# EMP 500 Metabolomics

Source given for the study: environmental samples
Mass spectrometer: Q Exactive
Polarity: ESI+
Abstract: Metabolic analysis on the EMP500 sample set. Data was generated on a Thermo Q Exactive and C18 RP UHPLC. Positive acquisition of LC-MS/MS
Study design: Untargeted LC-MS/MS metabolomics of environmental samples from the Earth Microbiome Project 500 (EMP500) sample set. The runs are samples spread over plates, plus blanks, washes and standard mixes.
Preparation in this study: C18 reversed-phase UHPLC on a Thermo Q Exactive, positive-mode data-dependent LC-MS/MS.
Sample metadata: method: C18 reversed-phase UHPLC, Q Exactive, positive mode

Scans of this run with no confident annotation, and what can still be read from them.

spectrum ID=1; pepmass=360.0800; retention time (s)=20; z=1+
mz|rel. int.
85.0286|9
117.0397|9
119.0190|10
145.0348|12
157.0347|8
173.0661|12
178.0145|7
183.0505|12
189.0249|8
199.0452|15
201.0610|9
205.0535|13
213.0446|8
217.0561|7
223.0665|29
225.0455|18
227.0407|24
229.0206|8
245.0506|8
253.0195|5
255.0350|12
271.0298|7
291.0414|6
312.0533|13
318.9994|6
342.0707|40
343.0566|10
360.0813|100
Best ion formula, uncertain: C14H13F3N3O5+. (p = 0.61).
Structure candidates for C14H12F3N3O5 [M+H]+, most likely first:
0.21 Cc1cc(NC2=CC(=O)N(CCO)C2=O)c([N+](=O)[O-])cc1C(F)(F)F
0.79 something else
Annotated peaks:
85.0286 C4H5O2+
223.0665 C11H9F2N2O+ loss of C3H4FNO4
227.0407 C13H5F2N2+ loss of CH8FNO5
312.0533 C13H10F2N2O5+•
342.0707 C14H11F3N3O4+ loss of H2O
360.0813 C14H13F3N3O5+ (precursor)

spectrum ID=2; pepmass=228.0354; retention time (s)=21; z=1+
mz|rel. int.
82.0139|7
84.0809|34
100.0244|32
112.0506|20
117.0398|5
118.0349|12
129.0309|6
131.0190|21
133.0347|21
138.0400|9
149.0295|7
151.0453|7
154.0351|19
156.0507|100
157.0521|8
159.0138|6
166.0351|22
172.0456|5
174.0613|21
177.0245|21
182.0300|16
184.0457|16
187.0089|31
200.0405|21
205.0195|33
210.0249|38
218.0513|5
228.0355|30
Neutral losses: H2O to 210.0249, CO to 200.0405, CH2O2 to 182.0300, C2H2O3 to 154.0351. No formula scored well. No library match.

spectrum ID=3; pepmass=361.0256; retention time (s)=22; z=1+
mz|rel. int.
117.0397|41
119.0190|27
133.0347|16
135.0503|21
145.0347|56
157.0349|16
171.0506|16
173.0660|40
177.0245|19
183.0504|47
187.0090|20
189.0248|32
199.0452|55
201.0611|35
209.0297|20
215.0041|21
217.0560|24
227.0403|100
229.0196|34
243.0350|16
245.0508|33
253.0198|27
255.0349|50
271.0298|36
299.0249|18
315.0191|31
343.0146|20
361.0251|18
Neutral losses: H2O to 343.0146, CH2O2 to 315.0191. Ranked ion formulas (unconfirmed): C10H9N4O11+ (100% of fragment height). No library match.
